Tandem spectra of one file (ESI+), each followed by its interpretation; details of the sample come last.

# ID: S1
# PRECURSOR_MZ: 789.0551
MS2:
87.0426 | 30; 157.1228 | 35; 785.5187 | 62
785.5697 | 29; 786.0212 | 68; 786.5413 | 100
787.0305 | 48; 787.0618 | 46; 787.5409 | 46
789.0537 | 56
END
Not annotated. Retention time: 9.4 min.

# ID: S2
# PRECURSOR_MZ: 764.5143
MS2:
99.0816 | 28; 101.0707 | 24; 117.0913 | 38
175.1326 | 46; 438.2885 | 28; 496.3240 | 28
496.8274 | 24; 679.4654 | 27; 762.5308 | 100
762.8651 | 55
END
By mass alone: 117.0913 C6H13O2+, 101.0707 C4H9N2O+. Retention time: 9.4 min.

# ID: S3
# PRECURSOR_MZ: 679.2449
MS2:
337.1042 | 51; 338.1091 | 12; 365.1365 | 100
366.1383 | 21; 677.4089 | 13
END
Best ion formula, uncertain: C35H35N8O5S+. This scan alone may not settle the call. (p = 0.67). Retention time: 9.4 min.
Ranked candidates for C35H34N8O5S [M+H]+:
[C-]#[N+]C(=Cc1cc2c(s1)-c1ccc(N(C)CCOC(=O)NCc3ccc(COc4nc(N)nc5nc[nH]c45)cc3)cc1C2(C)C)C(=O)OC: 0.13
COC(=O)C(C#N)=Cc1cc2c(s1)-c1ccc(N(C)CCOC(=O)NCc3ccc(COc4nc(N)nc5nc[nH]c45)cc3)cc1C2(C)C: 0.07
something else: 0.80

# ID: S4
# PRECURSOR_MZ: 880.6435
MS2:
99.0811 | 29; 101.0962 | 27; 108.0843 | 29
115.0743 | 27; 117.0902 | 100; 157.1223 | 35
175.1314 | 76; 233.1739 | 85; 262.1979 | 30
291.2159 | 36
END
By mass alone: 157.1223 C9H17O2+, 101.0962 C6H13O+. Retention time: 9.3 min.

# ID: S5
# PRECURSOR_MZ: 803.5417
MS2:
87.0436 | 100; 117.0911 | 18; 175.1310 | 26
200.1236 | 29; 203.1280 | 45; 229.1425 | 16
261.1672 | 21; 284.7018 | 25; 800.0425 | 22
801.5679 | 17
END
Best ion formula, uncertain: C48H76NaO8+. This scan alone may not settle the call. (p = 0.75). Retention time: 9.0 min.
Fragment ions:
261.1672 = C13H25O5+
229.1425 = C12H21O4+
203.1280 = C10H19O4+
117.0911 = C6H13O2+
87.0436 = C4H7O2+

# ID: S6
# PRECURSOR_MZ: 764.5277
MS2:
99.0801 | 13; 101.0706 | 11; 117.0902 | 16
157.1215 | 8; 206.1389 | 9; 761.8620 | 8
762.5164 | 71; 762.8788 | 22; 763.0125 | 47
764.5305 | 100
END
By mass alone: 101.0706 C4H9N2O+, 99.0801 C6H11O+. Retention time: 9.3 min.

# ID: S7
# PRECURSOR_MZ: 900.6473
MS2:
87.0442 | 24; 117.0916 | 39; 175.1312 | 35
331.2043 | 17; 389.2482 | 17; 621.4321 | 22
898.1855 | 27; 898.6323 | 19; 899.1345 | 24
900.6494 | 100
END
By mass alone: 87.0442 C4H7O2+. Retention time: 9.3 min.

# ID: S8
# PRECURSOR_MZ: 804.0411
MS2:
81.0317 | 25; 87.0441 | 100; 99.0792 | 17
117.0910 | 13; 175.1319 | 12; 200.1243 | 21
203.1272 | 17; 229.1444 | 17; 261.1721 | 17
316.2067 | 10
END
By mass alone: 117.0910 C6H13O2+, 87.0441 C4H7O2+. Retention time: 9.0 min.

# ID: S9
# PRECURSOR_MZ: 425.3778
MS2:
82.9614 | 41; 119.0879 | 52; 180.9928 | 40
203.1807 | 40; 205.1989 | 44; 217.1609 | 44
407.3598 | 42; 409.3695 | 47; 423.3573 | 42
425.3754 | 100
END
Best ion formula, uncertain: C30H49O+. Some main peaks are unassigned, so the spectrum may be mixed. Retention time: 9.0 min.

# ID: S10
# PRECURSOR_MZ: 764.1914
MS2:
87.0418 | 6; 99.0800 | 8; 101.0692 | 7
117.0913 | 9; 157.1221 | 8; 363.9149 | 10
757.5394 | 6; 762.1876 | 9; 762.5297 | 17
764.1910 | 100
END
By mass alone: 157.1221 C9H17O2+, 117.0913 C6H13O2+. Retention time: 9.2 min.

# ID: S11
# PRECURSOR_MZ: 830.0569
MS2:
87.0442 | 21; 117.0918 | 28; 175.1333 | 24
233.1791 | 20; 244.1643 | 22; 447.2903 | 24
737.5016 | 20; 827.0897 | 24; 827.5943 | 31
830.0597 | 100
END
By mass alone: 87.0442 C4H7O2+. Retention time: 9.0 min.

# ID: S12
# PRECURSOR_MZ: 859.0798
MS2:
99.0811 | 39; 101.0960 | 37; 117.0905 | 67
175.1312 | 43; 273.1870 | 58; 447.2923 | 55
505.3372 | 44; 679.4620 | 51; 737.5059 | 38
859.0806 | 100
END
By mass alone: 101.0960 C6H13O+. Retention time: 9.2 min.

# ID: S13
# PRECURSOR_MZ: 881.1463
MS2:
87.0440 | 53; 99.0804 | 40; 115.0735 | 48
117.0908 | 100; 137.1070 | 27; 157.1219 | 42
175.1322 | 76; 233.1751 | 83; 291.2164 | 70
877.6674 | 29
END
By mass alone: 157.1219 C9H17O2+, 137.1070 C8H13N2+, 117.0908 C6H13O2+, 99.0804 C6H11O+, 87.0440 C4H7O2+. Retention time: 9.4 min.

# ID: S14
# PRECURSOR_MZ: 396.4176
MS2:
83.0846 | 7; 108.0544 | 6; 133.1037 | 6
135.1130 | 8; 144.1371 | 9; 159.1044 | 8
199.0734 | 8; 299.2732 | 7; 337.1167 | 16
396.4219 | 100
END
By mass alone: 108.0544 C5H6N3+, 83.0846 C6H11+. Retention time: 9.4 min.

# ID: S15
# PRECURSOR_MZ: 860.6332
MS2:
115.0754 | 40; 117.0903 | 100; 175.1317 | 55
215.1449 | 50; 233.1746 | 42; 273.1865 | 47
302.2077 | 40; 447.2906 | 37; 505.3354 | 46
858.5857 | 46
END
By mass alone: 115.0754 C6H11O2+. Retention time: 9.2 min.

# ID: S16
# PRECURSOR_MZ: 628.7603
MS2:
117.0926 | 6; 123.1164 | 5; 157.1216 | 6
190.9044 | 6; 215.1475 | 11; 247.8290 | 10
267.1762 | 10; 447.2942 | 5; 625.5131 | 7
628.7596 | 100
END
Likely inorganic or metal-containing ion. This scan alone may not settle the call. (p = 0.75). Retention time: 9.5 min.

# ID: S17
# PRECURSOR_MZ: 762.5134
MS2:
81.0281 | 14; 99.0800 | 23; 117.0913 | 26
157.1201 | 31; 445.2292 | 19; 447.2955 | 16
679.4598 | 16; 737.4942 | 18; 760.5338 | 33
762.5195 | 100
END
By mass alone: 117.0913 C6H13O2+. Retention time: 9.3 min.

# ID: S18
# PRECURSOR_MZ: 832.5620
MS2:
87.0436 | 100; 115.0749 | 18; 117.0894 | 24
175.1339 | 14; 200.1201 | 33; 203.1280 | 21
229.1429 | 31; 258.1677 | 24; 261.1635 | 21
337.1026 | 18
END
By mass alone: 87.0436 C4H7O2+. Retention time: 9.2 min.

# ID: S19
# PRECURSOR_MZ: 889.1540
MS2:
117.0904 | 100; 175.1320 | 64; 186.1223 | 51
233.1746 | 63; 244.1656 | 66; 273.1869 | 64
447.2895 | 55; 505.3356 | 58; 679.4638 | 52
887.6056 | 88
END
No annotation. Retention time: 9.4 min.

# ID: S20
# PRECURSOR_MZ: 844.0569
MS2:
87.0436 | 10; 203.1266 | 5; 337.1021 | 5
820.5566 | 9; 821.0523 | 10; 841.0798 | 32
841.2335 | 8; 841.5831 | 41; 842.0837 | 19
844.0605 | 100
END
By mass alone: 87.0436 C4H7O2+. Retention time: 9.2 min.

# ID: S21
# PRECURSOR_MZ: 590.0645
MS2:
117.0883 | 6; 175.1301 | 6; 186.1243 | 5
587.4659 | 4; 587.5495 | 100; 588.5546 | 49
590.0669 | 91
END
Likely inorganic or metal-containing ion. (p = 0.80). Retention time: 9.1 min.

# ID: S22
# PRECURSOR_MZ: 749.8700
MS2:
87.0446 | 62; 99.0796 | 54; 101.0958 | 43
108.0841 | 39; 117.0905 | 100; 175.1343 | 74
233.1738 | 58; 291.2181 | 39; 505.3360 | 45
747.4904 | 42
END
By mass alone: 101.0958 C6H13O+, 87.0446 C4H7O2+. Retention time: 9.2 min.

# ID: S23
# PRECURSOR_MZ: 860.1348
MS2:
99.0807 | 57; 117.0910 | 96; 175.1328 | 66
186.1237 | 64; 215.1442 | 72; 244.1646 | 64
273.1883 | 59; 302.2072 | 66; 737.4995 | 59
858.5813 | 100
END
By mass alone: 117.0910 C6H13O2+, 99.0807 C6H11O+. Retention time: 9.2 min.

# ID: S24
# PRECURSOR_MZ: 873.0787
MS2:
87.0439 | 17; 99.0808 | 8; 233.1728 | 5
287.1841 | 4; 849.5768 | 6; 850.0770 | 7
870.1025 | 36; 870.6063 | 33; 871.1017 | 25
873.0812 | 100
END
By mass alone: 99.0808 C6H11O+, 87.0439 C4H7O2+. Retention time: 9.3 min.

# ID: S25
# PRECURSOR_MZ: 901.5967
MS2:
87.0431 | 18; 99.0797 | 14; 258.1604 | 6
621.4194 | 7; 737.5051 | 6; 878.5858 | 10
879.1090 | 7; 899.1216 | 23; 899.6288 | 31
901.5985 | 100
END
By mass alone: 87.0431 C4H7O2+. Retention time: 9.5 min.

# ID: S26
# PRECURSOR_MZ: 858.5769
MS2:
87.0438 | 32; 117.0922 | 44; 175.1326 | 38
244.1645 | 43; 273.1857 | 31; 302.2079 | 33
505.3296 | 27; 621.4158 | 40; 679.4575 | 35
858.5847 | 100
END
By mass alone: 87.0438 C4H7O2+. Retention time: 9.2 min.

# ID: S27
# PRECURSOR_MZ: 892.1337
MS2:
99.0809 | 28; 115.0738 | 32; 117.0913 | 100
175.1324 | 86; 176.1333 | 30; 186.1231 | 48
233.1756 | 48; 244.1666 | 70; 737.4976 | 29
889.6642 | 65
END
By mass alone: 117.0913 C6H13O2+, 99.0809 C6H11O+. Retention time: 9.3 min.

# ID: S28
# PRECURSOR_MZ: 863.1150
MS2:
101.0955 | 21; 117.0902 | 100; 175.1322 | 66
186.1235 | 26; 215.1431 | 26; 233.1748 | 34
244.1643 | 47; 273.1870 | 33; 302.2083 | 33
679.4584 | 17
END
Unassigned. Retention time: 9.1 min.

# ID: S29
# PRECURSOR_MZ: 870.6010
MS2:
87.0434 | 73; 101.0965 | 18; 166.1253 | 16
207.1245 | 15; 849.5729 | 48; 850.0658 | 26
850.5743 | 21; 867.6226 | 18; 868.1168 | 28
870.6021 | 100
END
By mass alone: 101.0965 C6H13O+, 87.0434 C4H7O2+. Retention time: 9.4 min.

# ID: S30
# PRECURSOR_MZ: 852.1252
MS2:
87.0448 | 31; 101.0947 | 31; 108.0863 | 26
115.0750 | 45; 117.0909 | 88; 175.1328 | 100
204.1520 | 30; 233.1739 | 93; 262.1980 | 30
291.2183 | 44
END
By mass alone: 117.0909 C6H13O2+, 115.0750 C6H11O2+. Retention time: 9.2 min.

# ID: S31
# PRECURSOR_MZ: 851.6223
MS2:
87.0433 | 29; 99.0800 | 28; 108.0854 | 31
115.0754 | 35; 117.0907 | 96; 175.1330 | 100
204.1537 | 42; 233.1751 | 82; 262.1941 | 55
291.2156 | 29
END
By mass alone: 117.0907 C6H13O2+, 115.0754 C6H11O2+, 87.0433 C4H7O2+. Retention time: 9.1 min.

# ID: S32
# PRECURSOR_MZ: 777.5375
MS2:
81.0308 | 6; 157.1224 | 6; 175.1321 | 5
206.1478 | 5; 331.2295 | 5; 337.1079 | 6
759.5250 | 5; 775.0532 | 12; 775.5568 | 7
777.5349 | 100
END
Mass differences fit H2O to 759.5250. By mass alone: 157.1224 C9H17O2+. Retention time: 9.3 min.

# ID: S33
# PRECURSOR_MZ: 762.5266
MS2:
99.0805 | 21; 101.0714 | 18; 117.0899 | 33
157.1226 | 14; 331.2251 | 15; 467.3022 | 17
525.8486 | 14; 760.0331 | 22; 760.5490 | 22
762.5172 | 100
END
By mass alone: 157.1226 C9H17O2+, 101.0714 C4H9N2O+, 99.0805 C6H11O+. Retention time: 9.3 min.

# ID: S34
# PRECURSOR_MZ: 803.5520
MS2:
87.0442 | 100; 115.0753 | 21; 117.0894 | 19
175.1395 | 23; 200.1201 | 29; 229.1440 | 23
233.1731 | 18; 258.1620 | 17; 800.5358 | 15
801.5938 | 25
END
By mass alone: 115.0753 C6H11O2+, 87.0442 C4H7O2+. Retention time: 9.1 min.

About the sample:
Organism: Homo sapiens
Acquired on: maXis
Material: feces
Dataset: Danone fermentation study
Tags: fecal, fermentation, fermented foods
MassIVE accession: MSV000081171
